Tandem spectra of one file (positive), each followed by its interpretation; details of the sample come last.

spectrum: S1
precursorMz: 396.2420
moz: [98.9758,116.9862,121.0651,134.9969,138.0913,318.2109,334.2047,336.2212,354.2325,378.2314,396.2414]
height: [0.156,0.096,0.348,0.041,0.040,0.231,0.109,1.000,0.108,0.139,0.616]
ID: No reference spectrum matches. Ranked ion formulas (unconfirmed): C18H38NO6S+ 0.24. Losses from the precursor: H2O to 378.2314, C2H2O to 354.2325, C2H4O2 to 336.2212. By mass alone: 121.0651 C8H9O+. Collision energy 27.5.

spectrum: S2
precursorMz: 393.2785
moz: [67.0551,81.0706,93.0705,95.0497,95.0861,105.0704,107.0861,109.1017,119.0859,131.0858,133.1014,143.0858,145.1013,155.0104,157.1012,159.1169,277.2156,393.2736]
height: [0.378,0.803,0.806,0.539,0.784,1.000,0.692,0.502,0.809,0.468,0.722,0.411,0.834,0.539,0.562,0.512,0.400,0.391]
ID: C27H37O2+; most likely C27H36O2 as [M+H]+. No structure assigned. (p = 0.73). Collision energy 27.5.
Chance of each structure for C27H36O2 [M+H]+: 3-hydroxy-10'-apo-alpha-carotenal, CC(C=CC=O)=CC=CC=C(C)C=CC=C(C)C=CC1C(C)=CC(O)CC1(C)C, p=0.37; something else, p=0.63

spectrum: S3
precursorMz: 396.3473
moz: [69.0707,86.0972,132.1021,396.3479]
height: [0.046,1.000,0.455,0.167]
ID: Peaks explained: 132.1021 C6H14NO2+, 86.0972 C5H12N+, 69.0707 C5H9+. C24H46NO3+; most likely C24H45NO3 as [M+H]+. No structure assigned. (p = 0.96). Collision energy 27.5.

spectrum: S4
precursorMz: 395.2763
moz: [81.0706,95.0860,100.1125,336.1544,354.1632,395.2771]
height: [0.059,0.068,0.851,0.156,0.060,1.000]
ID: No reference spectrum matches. No formula scored well. By mass alone: 100.1125 C6H14N+, 95.0860 C7H11+, 81.0706 C6H9+. Collision energy 27.5.

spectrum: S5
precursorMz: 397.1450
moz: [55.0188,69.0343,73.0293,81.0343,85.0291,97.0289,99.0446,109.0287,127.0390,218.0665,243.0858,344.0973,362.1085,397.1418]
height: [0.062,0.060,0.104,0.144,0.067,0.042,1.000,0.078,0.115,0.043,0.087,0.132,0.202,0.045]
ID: Fragments: 362.1085 C14H20NO10+, 344.0973 C14H18NO9+, 99.0446 C5H7O2+, 81.0343 C5H5O+. C14H25N2O11+; most likely C14H21NO11 as [M+NH4]+. No structure assigned. (p = 0.86). Collision energy 27.5.

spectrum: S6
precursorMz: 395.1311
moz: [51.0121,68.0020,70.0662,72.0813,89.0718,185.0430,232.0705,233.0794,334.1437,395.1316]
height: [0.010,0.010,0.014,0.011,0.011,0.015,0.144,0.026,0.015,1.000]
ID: Likely Syringin, COc1cc(C=CCO)cc(OC)c1OC1OC(CO)C(O)C(O)C1O or a close isomer (C17H24O9, [M+Na]+). (p = 0.86). Collision energy 27.5.
Chance of each structure for C17H24O9 [M+Na]+: Syringin, COc1cc(C=CCO)cc(OC)c1OC1OC(CO)C(O)C(O)C1O, p=0.86; something else, p=0.14

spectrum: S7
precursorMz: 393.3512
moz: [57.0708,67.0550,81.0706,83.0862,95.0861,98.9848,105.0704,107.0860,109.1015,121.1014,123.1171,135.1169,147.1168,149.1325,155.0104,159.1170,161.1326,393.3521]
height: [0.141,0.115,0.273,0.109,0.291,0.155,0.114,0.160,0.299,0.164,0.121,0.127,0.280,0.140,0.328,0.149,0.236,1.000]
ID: Tentative composition C29H45+. (p = 0.86). Collision energy 27.5.

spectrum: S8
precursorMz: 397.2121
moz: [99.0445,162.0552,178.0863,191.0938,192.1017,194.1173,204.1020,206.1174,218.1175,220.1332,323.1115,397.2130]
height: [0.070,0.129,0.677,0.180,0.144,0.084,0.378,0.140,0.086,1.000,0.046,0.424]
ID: C23H29N2O4+; most likely C23H28N2O4 as [M+H]+. No structure assigned. (p = 0.70). Collision energy 27.5.

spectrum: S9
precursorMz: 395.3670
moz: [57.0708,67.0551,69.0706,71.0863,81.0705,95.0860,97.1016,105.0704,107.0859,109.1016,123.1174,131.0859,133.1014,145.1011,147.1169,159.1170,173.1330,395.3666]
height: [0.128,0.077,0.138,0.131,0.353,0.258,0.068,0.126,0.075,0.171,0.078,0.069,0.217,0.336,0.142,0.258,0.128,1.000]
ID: C29H47+; most likely C29H50O2 as [M+H-2H2O]+. No structure assigned. (p = 0.85). Collision energy 27.5.

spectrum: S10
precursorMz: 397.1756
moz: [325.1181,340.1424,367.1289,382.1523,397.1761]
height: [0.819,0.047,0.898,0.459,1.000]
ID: Tentatively COc1cc(OC)c(-c2cc(C)c3c(NC(C)=O)ccc(OC)c3n2)c(OC)c1 or a related isomer (C22H24N2O5, [M+H]+). (p = 0.52). Collision energy 27.5.
Chance of each structure for C22H24N2O5 [M+H]+: COc1cc(-c2cc(C)c3c(NC(C)=O)ccc(OC)c3n2)cc(OC)c1OC, p=0.30; COc1cc(OC)c(-c2cc(C)c3c(NC(C)=O)ccc(OC)c3n2)c(OC)c1, p=0.05; COc1cc2c(C)cc(-c3cc(OC)c(OC)cc3OC)nc2cc1NC(C)=O, p=0.04; something else, p=0.61

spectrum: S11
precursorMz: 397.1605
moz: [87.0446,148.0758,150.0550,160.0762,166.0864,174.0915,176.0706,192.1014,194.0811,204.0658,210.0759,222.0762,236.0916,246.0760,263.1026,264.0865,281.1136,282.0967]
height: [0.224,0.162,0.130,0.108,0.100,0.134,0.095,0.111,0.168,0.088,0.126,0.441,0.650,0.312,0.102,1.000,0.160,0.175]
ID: Main product ions: 264.0865 C13H14NO5+, 236.0916 C12H14NO4+. Tentative composition C18H25N2O8+. (p = 0.77). Collision energy 27.5.

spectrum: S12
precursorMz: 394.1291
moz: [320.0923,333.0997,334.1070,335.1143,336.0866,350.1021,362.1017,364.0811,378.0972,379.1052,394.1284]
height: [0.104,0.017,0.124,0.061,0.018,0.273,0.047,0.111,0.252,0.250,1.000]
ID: Assigned ions: 378.0972 C21H16NO6+, 350.1021 C20H16NO5+, 334.1070 C20H16NO4+. C22H20NO6+; most likely C22H20NO6 as [M]+. No structure assigned. (p = 0.74). Collision energy 27.5.
Chance of each structure for C22H20NO6 [M]+: COc1ccc2c(CC(=O)O)c3[n+](cc2c1OC)CCc1cc2c(cc1-3)OCO2, p=0.12; COc1ccc2cc3[n+](cc2c1OC)C(CC(=O)O)Cc1cc2c(cc1-3)OCO2, p=0.04; something else, p=0.84

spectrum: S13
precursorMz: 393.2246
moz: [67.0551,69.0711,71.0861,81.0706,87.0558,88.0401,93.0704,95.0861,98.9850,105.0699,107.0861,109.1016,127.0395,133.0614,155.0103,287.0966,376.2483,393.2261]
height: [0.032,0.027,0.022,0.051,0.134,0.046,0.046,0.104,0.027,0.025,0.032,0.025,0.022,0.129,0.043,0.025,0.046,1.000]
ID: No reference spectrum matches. No formula scored well. By mass alone: 107.0861 C8H11+, 95.0861 C7H11+, 93.0704 C7H9+, 87.0558 C3H7N2O+, 81.0706 C6H9+. Collision energy 27.5.

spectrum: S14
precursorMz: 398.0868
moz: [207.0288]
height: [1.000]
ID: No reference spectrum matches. Ranked ion formulas (unconfirmed): C20H16NO8+ 0.81; C12H20N3O10S+ 0.18. Collision energy 27.5.

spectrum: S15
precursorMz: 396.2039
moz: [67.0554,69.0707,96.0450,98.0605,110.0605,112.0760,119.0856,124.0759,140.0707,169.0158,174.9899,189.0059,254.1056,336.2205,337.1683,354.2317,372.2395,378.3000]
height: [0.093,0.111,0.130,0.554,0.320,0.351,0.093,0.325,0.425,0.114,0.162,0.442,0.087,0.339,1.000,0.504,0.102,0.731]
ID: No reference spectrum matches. No formula scored well. By mass alone: 140.0707 C7H10NO2+, 124.0759 C7H10NO+, 112.0760 C6H10NO+, 110.0605 C6H8NO+, 98.0605 C5H8NO+. Collision energy 27.5.

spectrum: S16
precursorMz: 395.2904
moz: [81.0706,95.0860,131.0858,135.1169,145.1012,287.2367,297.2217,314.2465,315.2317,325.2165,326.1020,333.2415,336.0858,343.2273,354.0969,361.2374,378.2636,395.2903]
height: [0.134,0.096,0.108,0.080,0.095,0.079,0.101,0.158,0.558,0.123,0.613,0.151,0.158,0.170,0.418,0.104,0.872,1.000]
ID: Tentative composition C22H39N2O4+. (p = 0.65). Collision energy 27.5.

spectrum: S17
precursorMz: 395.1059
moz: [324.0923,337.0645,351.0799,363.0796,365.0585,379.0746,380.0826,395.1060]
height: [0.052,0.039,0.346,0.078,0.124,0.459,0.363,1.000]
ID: Main product ions: 379.0746 C20H15N2O4S+, 365.0585 C19H13N2O4S+, 351.0799 C19H15N2O3S+. C21H19N2O4S+; most likely C21H18N2O4S as [M+H]+. No structure assigned. (p = 0.81). Collision energy 27.5.

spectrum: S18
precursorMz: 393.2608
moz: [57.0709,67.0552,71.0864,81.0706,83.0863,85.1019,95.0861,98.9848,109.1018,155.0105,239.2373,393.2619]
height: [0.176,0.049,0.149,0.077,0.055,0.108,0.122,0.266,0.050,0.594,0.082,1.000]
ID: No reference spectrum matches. Ranked ion formulas (unconfirmed): C21H38NaO5+ 0.15. By mass alone: 109.1018 C8H13+, 95.0861 C7H11+, 85.1019 C6H13+, 81.0706 C6H9+. Collision energy 27.5.

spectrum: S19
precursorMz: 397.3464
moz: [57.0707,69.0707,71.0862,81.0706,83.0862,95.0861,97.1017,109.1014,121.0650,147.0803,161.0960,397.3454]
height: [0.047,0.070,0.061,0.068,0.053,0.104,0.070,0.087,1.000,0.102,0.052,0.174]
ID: Peaks explained: 121.0650 C8H9O+, 95.0861 C7H11+. C28H45O+; most likely C28H44O as [M+H]+. No structure assigned. (p = 0.76). Collision energy 27.5.
Chance of each structure for C28H44O [M+H]+: CC(C)C(C)CCC(C)C1CCC2C3CCC4=CC(=O)C=CC4(C)C3CCC12C (in silico), p=0.10; CCC(CCC(C)C1CCC2C1CCC1C2CCC2=CC(=O)C=CC21C)C(C)C, p=0.06; something else, p=0.84

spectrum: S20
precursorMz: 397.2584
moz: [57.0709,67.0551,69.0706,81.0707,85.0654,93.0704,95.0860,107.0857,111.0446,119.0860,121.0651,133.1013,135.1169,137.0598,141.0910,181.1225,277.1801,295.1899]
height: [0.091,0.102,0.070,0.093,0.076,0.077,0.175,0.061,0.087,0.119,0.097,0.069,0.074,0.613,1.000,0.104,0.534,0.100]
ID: C22H37O6+; most likely C22H36O6 as [M+H]+. No structure assigned. (p = 0.77). Collision energy 27.5.

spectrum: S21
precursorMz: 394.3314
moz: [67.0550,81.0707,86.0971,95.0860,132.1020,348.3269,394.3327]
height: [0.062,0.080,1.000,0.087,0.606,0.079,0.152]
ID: Assigned ions: 132.1020 C6H14NO2+, 95.0860 C7H11+, 86.0971 C5H12N+, 81.0707 C6H9+. A weak lead: FA 18:2 amide of leucine, C24H43NO3, [M+H]+. (p = 0.64). Collision energy 27.5.

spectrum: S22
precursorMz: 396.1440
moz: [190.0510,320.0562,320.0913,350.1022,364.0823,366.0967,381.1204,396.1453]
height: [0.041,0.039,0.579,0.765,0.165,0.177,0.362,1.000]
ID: C22H22NO6+; most likely C22H21NO6 as [M+H]+. No structure assigned. (p = 0.77). Collision energy 27.5.
Chance of each structure for C22H21NO6 [M+H]+: COc1cc2c(cc1OC)-c1c(C=O)c3ccc(OC)c(OC)c3c(=O)n1CC2, p=0.10; COC=Cc1cc2c(cc1-c1cc3ccc(OC)c(OC)c3c(=O)n1C)OCO2, p=0.05; COc1cc2c(cc1OC)C(=O)c1c3ccc(OC)c(OC)c3cc(=O)n1CC2, p=0.04; COC=Cc1cc2c(cc1-c1cc3cc(OC)c(OC)cc3c(=O)n1C)OCO2, p=0.03; something else, p=0.78

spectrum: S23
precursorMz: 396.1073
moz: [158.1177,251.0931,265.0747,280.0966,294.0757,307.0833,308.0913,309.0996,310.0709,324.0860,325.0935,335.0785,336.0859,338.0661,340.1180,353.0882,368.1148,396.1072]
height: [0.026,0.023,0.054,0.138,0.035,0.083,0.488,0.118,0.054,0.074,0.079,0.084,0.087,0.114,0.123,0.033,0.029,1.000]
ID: Tentative composition C21H18NO7+. (p = 0.73). Collision energy 27.5.

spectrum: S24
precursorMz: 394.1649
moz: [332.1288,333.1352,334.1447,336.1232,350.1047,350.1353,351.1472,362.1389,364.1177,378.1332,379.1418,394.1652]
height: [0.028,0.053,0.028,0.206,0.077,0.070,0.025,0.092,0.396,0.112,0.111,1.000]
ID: C23H24NO5+; most likely C23H24NO5 as [M]+. No structure assigned. (p = 0.73). Collision energy 27.5.

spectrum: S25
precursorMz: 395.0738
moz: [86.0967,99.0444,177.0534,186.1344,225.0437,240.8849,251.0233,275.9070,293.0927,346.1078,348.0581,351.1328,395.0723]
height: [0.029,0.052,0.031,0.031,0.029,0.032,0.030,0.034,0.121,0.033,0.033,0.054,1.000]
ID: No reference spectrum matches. No formula scored well. By mass alone: 99.0444 C5H7O2+, 86.0967 C5H12N+. Collision energy 27.5.

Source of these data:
Organism listed for the study: Coptis chinensis
Acquired on: Q Exactive
Study: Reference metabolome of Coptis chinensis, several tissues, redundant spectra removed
